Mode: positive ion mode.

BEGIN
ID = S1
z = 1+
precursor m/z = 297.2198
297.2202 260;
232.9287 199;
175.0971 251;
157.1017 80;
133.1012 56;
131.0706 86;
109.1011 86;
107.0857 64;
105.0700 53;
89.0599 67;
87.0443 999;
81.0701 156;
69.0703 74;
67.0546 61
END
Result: Best ion formula, uncertain: C21H29O+. This spectrum alone may not be enough to confirm it. Much of the strong signal is not assigned to this ion. RT = 10 s

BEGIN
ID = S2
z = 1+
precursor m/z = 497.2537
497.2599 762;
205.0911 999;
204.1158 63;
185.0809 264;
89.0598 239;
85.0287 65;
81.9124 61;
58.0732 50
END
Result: Low-mass fragments fit 89.0598 C4H9O2+, 85.0287 C4H5O2+. Possible markers: 89.0598 (polyethylene glycol unit). RT = 108 s

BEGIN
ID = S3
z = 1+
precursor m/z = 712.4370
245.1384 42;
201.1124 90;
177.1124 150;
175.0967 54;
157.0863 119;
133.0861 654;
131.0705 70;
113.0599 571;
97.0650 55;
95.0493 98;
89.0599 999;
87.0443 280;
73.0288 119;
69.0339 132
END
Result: Low-mass fragments fit 89.0599 C4H9O2+, 87.0443 C4H7O2+, 73.0288 C3H5O2+, 69.0339 C4H5O+. Possible markers: 89.0599 (polyethylene glycol unit). Ranked ion formulas (unconfirmed): C34H67NO12P+ 0.11. RT = 122 s

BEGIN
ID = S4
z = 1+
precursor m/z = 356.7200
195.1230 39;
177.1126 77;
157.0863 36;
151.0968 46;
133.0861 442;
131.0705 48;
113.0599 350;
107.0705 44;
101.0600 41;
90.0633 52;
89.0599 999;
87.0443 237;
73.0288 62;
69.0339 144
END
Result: Low-mass fragments fit 89.0599 C4H9O2+, 87.0443 C4H7O2+, 73.0288 C3H5O2+, 69.0339 C4H5O+. Possible markers: 89.0599 (polyethylene glycol unit). RT = 123 s

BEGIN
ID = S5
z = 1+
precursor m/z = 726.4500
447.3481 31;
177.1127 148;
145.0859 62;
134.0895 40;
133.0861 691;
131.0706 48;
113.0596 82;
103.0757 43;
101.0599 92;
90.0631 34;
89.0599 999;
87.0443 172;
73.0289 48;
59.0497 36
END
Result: Likely formula C31H64O17 ([M+NH4]+, ion C31H68NO17+). Likely class: Glycerolipids. RT = 130 s.
Ranked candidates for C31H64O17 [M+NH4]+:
OCCOCCOCCOCCOCCOCCOCCOCC(O)COCCOCCOCCOCCOCCOCCOCCO (in silico) (0.07)
OCCOCCOCCOCCOCCOCCOCCOCCOCC(O)COCCOCCOCCOCCOCCOCCO (in silico) (0.03)
none of these (0.90)

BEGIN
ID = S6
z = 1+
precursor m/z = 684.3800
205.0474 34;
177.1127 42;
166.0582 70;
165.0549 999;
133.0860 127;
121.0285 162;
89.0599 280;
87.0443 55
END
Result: Low-mass fragments fit 89.0599 C4H9O2+, 87.0443 C4H7O2+. Possible markers: 89.0599 (polyethylene glycol unit). RT = 157 s

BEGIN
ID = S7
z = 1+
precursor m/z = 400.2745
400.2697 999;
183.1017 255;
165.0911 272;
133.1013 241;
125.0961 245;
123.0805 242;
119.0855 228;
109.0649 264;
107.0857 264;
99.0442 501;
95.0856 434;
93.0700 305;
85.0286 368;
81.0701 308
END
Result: Low-mass fragments fit 107.0857 C8H11+, 95.0856 C7H11+, 93.0700 C7H9+, 85.0286 C4H5O2+, 81.0701 C6H9+. RT = 165 s

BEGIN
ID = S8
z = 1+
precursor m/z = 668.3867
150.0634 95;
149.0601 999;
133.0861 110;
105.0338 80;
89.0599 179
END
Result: Likely O=C(OCCOCCOCCOCCOCCOCCOCCOCCOCCOCCOCCOCCO)c1ccccc1 (C31H54O14, [M+NH4]+). Likely class: Benzene and substituted derivatives. RT = 174 s.
Ranked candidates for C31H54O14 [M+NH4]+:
O=C(OCCOCCOCCOCCOCCOCCOCCOCCOCCOCCOCCOCCO)c1ccccc1 (0.72)
none of these (0.28)

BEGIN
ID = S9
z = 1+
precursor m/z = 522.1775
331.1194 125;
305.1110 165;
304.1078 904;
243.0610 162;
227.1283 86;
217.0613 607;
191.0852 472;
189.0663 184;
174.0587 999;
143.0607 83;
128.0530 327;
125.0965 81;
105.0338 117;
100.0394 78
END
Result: Likely formula C26H27N5O5S ([M+H]+, ion C26H28N5O5S+). RT = 180 s

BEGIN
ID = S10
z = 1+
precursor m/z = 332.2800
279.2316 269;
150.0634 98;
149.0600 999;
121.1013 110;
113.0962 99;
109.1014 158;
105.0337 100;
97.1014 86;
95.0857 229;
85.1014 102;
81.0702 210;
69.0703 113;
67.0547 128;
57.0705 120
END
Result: Likely formula C18H34O4 ([M+NH4]+, ion C18H38NO4+). RT = 207 s

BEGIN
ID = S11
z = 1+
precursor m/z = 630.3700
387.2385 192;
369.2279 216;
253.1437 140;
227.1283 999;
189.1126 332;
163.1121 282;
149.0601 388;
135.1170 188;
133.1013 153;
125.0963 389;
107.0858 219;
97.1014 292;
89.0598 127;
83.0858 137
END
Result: Low-mass fragments fit 135.1170 C10H15+, 133.1013 C10H13+, 107.0858 C8H11+, 97.1014 C7H13+, 83.0858 C6H11+. RT = 230 s

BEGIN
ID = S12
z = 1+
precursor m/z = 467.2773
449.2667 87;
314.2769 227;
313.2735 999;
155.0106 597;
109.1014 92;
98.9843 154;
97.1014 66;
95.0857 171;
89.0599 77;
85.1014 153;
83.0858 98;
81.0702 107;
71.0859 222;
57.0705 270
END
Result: Best ion formula, uncertain: C22H44O8P+. Likely class: Glycerophospholipids. RT = 259 s

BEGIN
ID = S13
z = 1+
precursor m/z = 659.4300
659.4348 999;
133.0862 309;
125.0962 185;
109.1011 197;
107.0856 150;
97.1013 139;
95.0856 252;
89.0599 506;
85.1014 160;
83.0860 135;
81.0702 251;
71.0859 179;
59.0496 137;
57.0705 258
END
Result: Best ion formula, uncertain: C42H59O6+. RT = 293 s.
Ranked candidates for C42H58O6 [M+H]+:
Fucoxanthin, CC(=O)OC1CC(C)(C)C(=C=CC(C)=CC=CC(C)=CC=CC=C(C)C=CC=C(C)C(=O)CC23OC2(C)CC(O)CC3(C)C)C(C)(O)C1 (0.26)
none of these (0.74)

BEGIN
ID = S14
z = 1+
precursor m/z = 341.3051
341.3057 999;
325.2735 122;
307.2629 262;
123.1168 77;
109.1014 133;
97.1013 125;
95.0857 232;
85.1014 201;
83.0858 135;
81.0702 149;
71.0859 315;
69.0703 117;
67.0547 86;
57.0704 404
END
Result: Probably MG 18:0, C21H42O4, as [M+H-H2O]+. RT = 300 s

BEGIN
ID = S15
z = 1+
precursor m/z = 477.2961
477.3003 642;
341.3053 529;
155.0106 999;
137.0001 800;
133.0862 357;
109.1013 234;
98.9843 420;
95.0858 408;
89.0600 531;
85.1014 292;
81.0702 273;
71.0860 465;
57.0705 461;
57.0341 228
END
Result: Low-mass fragments fit 95.0858 C7H11+, 89.0600 C4H9O2+, 85.1014 C6H13+, 71.0860 C5H11+, 57.0705 C4H9+. Possible markers: 89.0600 (polyethylene glycol unit). Ranked ion formulas (unconfirmed): C24H46O7P+ 0.14. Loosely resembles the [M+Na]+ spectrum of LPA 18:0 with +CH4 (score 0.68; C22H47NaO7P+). RT = 301 s

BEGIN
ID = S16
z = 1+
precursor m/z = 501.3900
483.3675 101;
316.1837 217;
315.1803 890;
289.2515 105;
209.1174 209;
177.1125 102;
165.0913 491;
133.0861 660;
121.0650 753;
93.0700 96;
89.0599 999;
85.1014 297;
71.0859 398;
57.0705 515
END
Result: Low-mass fragments fit 93.0700 C7H9+, 89.0599 C4H9O2+, 85.1014 C6H13+, 71.0859 C5H11+, 57.0705 C4H9+. Possible markers: 89.0599 (polyethylene glycol unit). Ranked ion formulas (unconfirmed): C27H53N2O6+ 0.28. RT = 301 s

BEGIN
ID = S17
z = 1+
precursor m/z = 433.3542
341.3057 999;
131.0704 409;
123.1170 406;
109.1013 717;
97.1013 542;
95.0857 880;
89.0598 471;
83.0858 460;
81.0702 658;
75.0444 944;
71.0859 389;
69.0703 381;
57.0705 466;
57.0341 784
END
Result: Tentatively 3-(2,3-Dihydroxypropoxy)-2-hydroxypropyl stearate, CCCCCCCCCCCCCCCCCC(=O)OCC(O)COCC(O)CO or a related isomer (C24H48O6, [M+H]+). Likely class: Glycerolipids. RT = 305 s.
Ranked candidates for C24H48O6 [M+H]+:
3-(2,3-Dihydroxypropoxy)-2-hydroxypropyl stearate, CCCCCCCCCCCCCCCCCC(=O)OCC(O)COCC(O)CO (0.57)
[2-(2,3-dihydroxypropoxy)-3-hydroxypropyl] octadecanoate, CCCCCCCCCCCCCCCCCC(=O)OCC(CO)OCC(O)CO (0.07)
CCCCCCCCCCCCCCCCCC(=O)OC(CO)COCC(O)CO (0.06)
CC(C)CCCCCCCCCCCCCCC(=O)OCC(O)COCC(O)CO (0.03)
none of these (0.27)

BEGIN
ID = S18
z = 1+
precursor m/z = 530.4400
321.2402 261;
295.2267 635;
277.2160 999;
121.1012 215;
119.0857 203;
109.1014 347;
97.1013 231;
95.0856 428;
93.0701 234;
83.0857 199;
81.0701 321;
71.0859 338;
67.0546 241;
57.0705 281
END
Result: Low-mass fragments fit 109.1014 C8H13+, 95.0856 C7H11+, 81.0701 C6H9+, 71.0859 C5H11+, 57.0705 C4H9+. Ranked ion formulas (unconfirmed): C30H60NO6+ 0.28. RT = 307 s

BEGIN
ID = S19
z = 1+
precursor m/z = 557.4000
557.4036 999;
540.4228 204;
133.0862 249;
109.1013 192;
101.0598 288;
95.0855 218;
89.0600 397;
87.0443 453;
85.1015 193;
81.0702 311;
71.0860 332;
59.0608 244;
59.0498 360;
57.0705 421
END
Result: Low-mass fragments fit 89.0600 C4H9O2+, 87.0443 C4H7O2+, 71.0860 C5H11+, 59.0498 C3H7O+, 57.0705 C4H9+. Possible markers: 89.0600 (polyethylene glycol unit). RT = 322 s

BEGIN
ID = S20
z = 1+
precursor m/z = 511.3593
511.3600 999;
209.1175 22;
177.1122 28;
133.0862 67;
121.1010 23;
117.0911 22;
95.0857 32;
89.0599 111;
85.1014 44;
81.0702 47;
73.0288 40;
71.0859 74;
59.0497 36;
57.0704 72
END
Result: Likely formula C27H52O7 ([M+Na]+, ion C27H52NaO7+). This ion alone may not settle the call. RT = 322 s

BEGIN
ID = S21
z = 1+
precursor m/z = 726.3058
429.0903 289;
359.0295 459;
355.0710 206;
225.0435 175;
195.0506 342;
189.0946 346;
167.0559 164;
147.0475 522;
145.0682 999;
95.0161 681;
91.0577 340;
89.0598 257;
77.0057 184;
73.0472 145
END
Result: Low-mass fragments fit 89.0598 C4H9O2+. Possible markers: 89.0598 (polyethylene glycol unit). RT = 336 s

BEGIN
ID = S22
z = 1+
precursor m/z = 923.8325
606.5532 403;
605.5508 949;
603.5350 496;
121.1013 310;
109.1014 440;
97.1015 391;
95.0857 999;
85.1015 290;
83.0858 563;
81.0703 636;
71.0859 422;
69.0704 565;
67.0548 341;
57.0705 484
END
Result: Low-mass fragments fit 95.0857 C7H11+, 83.0858 C6H11+, 81.0703 C6H9+, 69.0704 C5H9+, 57.0705 C4H9+. RT = 360 s

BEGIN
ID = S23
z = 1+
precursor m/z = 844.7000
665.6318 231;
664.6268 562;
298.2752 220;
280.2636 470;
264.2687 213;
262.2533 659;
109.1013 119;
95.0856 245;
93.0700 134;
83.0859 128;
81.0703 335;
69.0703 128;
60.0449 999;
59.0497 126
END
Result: Low-mass fragments fit 95.0856 C7H11+, 93.0700 C7H9+, 81.0703 C6H9+, 69.0703 C5H9+, 60.0449 C2H6NO+. RT = 362 s

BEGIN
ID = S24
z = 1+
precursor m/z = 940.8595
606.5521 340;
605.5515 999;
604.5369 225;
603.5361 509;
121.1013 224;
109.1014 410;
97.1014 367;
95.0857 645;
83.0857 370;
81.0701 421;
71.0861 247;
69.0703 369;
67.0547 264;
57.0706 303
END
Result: Low-mass fragments fit 109.1014 C8H13+, 95.0857 C7H11+, 83.0857 C6H11+, 81.0701 C6H9+, 69.0703 C5H9+. RT = 366 s

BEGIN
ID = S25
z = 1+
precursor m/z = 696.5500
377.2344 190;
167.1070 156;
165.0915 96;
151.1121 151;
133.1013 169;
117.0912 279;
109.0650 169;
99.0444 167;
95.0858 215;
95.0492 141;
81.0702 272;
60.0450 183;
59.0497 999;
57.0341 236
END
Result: Low-mass fragments fit 95.0858 C7H11+, 81.0702 C6H9+, 60.0450 C2H6NO+, 59.0497 C3H7O+, 57.0341 C3H5O+. RT = 369 s

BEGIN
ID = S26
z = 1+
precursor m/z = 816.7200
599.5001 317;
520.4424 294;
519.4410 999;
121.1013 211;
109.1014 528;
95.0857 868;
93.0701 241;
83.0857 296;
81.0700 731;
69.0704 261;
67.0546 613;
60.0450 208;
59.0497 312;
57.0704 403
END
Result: Low-mass fragments fit 109.1014 C8H13+, 95.0857 C7H11+, 81.0700 C6H9+, 67.0546 C5H7+, 57.0704 C4H9+. RT = 373 s

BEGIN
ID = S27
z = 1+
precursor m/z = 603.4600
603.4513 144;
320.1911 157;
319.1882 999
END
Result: Best ion formula, uncertain: C35H64NaO6+. This ion alone may not settle the call. RT = 379 s

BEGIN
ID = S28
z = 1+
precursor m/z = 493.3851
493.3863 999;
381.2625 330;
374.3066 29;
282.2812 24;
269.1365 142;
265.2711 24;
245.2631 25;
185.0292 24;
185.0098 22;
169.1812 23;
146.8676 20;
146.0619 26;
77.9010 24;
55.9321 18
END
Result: Likely formula C28H54O5 ([M+Na]+, ion C28H54NaO5+). This scan alone may not settle the call. RT = 384 s.
Ranked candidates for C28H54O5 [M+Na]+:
2-ethylhexyl 6-[6-(2-ethylhexoxy)-6-oxohexoxy]hexanoate, CCCCC(CC)COC(=O)CCCCCOCCCCCC(=O)OCC(CC)CCCC (0.15)
none of these (0.85)

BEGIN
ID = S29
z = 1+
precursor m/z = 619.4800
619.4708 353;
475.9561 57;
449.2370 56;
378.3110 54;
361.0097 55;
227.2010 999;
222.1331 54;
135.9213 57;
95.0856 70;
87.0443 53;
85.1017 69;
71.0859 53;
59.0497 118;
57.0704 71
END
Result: Low-mass fragments fit 95.0856 C7H11+, 85.1017 C6H13+, 71.0859 C5H11+, 59.0497 C3H7O+, 57.0704 C4H9+. RT = 400 s

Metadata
Organism or sample type: Homo sapiens
Acquired on: Q Exactive
This injection: time: day 7; extract: ethanol-water (9:1); material: feces; method: C18 reverse phase, positive ESI, Q Exactive
Tags: SEED, untargeted metabolomics, fecal
